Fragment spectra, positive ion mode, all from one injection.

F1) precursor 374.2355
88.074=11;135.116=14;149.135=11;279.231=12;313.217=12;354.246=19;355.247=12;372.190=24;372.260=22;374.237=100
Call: By mass alone: 135.116 C10H15+. It comes off at 4.2 min.

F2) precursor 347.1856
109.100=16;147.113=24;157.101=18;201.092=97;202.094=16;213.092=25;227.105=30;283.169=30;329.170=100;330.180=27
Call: Mass differences fit CH2O2 + H2O to 283.169. By mass alone: 157.101 C12H13+, 109.100 C8H13+. It comes off at 4.2 min.

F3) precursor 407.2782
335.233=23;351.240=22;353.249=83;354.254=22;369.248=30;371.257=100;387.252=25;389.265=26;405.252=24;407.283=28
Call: Likely formula C24H38O5 ([M+H]+, ion C24H39O5+). It comes off at 4.2 min.

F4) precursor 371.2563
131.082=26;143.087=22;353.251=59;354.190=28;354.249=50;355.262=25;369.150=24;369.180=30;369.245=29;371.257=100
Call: Composition C24H35O3+; not identified further. This scan alone may not settle the call. It comes off at 4.2 min.

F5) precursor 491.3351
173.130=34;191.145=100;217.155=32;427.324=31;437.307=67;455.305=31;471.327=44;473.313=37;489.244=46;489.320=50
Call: Ion formula probably C29H47O6+. This scan alone may not settle the call. Much of the strong signal is not assigned to this ion. It comes off at 4.2 min.

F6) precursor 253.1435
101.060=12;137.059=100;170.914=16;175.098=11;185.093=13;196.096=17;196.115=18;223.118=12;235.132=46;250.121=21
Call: Likely formula C14H20O4 ([M+H]+, ion C14H21O4+). It comes off at 4.2 min.

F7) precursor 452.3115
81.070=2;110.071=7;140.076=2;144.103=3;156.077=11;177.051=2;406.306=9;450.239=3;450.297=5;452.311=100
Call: Likely formula C24H41N3O5 ([M+H]+, ion C24H42N3O5+). It comes off at 4.3 min.
Chance of each structure for C24H41N3O5 [M+H]+: O=C(O)CCCCCCCCCCCCCCCCC(=O)NC(Cc1cnc[nH]1)C(=O)O (in silico), p=11% | something else, p=89%
Peak formulas, by exact mass: 452.311: C24H42N3O5+ precursor | 406.306: C23H40N3O3+ loss of CH2O2 | 177.051: C5H9N2O5+ | 156.077: C6H10N3O2+ | 110.071: C5H8N3+ | 81.070: C6H9+

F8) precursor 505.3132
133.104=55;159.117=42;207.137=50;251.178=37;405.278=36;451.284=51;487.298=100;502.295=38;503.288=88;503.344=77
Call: Ion formula probably C29H45O7+. This scan alone may not settle the call. It comes off at 4.3 min.

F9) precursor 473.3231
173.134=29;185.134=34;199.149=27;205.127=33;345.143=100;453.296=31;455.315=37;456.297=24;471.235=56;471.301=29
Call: Mass differences fit NH3 to 456.297. It comes off at 4.3 min.

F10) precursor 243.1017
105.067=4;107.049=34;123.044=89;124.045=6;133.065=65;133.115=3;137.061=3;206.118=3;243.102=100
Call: Likely formula C15H14O3 ([M+H]+, ion C15H15O3+). This scan alone may not settle the call. It comes off at 4.3 min.
Chance of each structure for C15H14O3 [M+H]+: Equol, Oc1ccc(C2COc3cc(O)ccc3C2)cc1, p=18% | 4-(3,4-dihydro-2H-chromen-3-yl)benzene-1,3-diol, Oc1ccc(C2COc3ccccc3C2)c(O)c1, p=7% | 2-(3-hydroxyphenyl)-3,4-dihydro-2H-chromen-7-ol, Oc1cccc(C2CCc3ccc(O)cc3O2)c1, p=3% | something else, p=72%
Peak formulas, by exact mass: 243.102: C15H15O3+ precursor | 133.065: C9H9O+ | 123.044: C7H7O2+ | 107.049: C7H7O+

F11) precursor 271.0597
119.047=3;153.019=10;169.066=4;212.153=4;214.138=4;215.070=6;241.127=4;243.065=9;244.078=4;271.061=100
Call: Ion formula probably C15H11O5+. It comes off at 4.3 min.

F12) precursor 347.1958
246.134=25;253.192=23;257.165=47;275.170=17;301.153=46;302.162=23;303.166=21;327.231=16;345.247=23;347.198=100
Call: Ion formula probably C19H27N2O4+. It comes off at 4.4 min.

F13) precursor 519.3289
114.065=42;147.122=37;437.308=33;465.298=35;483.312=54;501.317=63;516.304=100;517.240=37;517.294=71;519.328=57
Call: Ion formula probably C30H47O7+. This scan alone may not settle the call. Much of the strong signal is not assigned to this ion. It comes off at 4.4 min.

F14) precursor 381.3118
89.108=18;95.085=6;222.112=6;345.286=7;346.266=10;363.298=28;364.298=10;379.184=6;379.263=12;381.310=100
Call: Ion formula probably C22H41N2O3+. It comes off at 4.4 min.

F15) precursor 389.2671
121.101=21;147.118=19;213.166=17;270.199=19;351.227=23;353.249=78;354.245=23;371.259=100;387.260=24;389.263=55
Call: Formula candidates: C24H37O4+, score 0.78. Under C24H37O4+: assigned ions: 371.259 C24H35O3+, 353.249 C24H33O2+, 121.101 C9H13+. It comes off at 4.4 min.

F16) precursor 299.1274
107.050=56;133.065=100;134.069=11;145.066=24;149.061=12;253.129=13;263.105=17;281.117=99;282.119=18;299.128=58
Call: Tentatively Enterolactone, O=C1OCC(Cc2cccc(O)c2)C1Cc1cccc(O)c1 (C18H18O4, [M+H]+). This scan alone may not settle the call. It comes off at 4.4 min.
Chance of each structure for C18H18O4 [M+H]+: Enterolactone, O=C1OCC(Cc2cccc(O)c2)C1Cc1cccc(O)c1, p=53% | 3,4-bis[(4-hydroxyphenyl)methyl]oxolan-2-one, O=C1OCC(Cc2ccc(O)cc2)C1Cc1ccc(O)cc1, p=4% | something else, p=43%
Peak formulas, by exact mass: 299.128: C18H19O4+ precursor | 281.117: C18H17O3+ loss of H2O | 263.105: C18H15O2+ loss of 2 H2O | 133.065: C9H9O+

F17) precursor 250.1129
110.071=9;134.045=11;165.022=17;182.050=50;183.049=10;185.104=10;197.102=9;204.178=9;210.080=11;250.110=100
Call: Ion formula probably C11H16N5S+. This scan alone may not settle the call. It comes off at 4.4 min.

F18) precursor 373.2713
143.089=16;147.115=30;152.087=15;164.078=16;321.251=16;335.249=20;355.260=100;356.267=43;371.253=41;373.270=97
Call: Ion formula probably C22H38NaO3+. It comes off at 4.5 min.
Peak formulas, by exact mass: 373.270: C22H38NaO3+ precursor | 356.267: C22H37NaO2+• | 355.260: C22H36NaO2+ loss of H2O

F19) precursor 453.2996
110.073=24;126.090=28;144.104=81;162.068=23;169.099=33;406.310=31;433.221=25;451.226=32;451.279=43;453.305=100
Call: Ion formula probably C29H41O4+. This scan alone may not settle the call. It comes off at 4.5 min.

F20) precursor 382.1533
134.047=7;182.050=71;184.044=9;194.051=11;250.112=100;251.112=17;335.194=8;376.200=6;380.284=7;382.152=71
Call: [M+H]+ of C16H23N5O4S, probably CSc1nc(NCC=C(C)C)c2ncn(C3OC(CO)C(O)C3O)c2n1. Class: Purine nucleosides. It comes off at 4.5 min.
Chance of each structure for C16H23N5O4S [M+H]+: CSc1nc(NCC=C(C)C)c2ncn(C3OC(CO)C(O)C3O)c2n1, p=73% | something else, p=27%
Peak formulas, by exact mass: 382.152: C16H24N5O4S+ precursor | 250.112: C11H16N5S+ | 194.051: C9H10N2OS+• | 182.050: C6H8N5S+ | 134.047: C5H4N5+

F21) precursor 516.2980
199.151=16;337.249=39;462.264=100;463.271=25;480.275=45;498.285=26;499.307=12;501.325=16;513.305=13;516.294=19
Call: Likely formula C26H45NO7S ([M+H]+, ion C26H46NO7S+). Class: Steroids and steroid derivatives. It comes off at 4.6 min.
Chance of each structure for C26H45NO7S [M+H]+: taurohyocholic acid, CC(CCC(=O)NCCS(=O)(=O)O)C1CCC2C3C(O)C(O)C4CC(O)CCC4(C)C3CCC12C, p=20% | CC(CCC(=O)NCCS(=O)(=O)O)C1CCC2C3(O)CCC4CC(O)CCC4(C)C3CC(O)C12C, p=6% | something else, p=74%
Peak formulas, by exact mass: 516.294: C26H46NO7S+ precursor | 498.285: C26H44NO6S+ loss of H2O | 480.275: C26H42NO5S+ loss of 2 H2O | 463.271: C23H43O7S+ loss of C3H3N | 199.151: C12H23S+

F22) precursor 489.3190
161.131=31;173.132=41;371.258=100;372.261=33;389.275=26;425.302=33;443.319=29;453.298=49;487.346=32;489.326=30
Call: Ion formula probably C29H45O6+. This scan alone may not settle the call. It comes off at 4.6 min.

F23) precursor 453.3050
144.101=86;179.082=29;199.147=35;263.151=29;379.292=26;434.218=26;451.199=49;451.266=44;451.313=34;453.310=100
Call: Not annotated. It comes off at 4.6 min.

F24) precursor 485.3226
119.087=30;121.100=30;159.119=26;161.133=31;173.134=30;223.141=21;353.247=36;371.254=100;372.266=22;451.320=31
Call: Ion formula probably C28H46NaO5+. It comes off at 4.6 min.

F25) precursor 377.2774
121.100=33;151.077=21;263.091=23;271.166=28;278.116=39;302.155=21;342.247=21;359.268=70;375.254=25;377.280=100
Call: By mass alone: 121.100 C9H13+. It comes off at 4.6 min.

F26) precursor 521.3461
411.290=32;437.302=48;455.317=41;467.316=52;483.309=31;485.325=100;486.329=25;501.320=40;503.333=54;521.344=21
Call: [M+H]+ of C30H48O7; a weak lead is Platicodigenin, CC1(C)CCC2(C(=O)O)C(O)CC3(C)C(=CCC4C5(C)CC(O)C(O)C(CO)(CO)C5CCC43C)C2C1 or something close to it. It comes off at 4.6 min.
Chance of each structure for C30H48O7 [M+H]+: Platicodigenin, CC1(C)CCC2(C(=O)O)C(O)CC3(C)C(=CCC4C5(C)CC(O)C(O)C(CO)(CO)C5CCC43C)C2C1, p=20% | something else, p=80%
Peak formulas, by exact mass: 521.344: C30H49O7+ precursor | 485.325: C30H45O5+ loss of 2 H2O | 467.316: C30H43O4+ loss of 3 H2O | 455.317: C29H43O4+ loss of CH6O3 | 437.302: C29H41O3+ loss of CH8O4 | 411.290: C27H39O3+

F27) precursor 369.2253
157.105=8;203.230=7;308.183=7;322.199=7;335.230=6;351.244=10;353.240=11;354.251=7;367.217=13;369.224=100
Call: Ion formula probably C18H34NaO6+. Another ion of the same compound would help confirm this. It comes off at 4.6 min.

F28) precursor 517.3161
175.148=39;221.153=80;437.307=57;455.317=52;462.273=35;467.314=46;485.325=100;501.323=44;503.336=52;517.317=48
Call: Composition C30H45O7+; not identified further. It comes off at 4.6 min.

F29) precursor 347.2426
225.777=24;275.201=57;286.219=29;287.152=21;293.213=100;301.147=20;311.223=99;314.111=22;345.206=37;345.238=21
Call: Ion formula probably C18H35O6+. Much of the strong signal is not assigned to this ion. It comes off at 4.7 min.

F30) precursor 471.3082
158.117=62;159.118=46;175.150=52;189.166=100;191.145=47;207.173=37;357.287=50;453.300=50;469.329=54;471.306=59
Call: No confident match or formula. It comes off at 4.7 min.

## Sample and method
Species: Mus musculus
MS platform: maXis
Sample metadata: material: feces; strain: FVB; antibiotics: none; time: 4 months; method: reverse phase C18, ESI positive, maXis Impact HD; health: no IgA; treatment: normal chow diet; extract: ethanol-water (9:1)
Dataset: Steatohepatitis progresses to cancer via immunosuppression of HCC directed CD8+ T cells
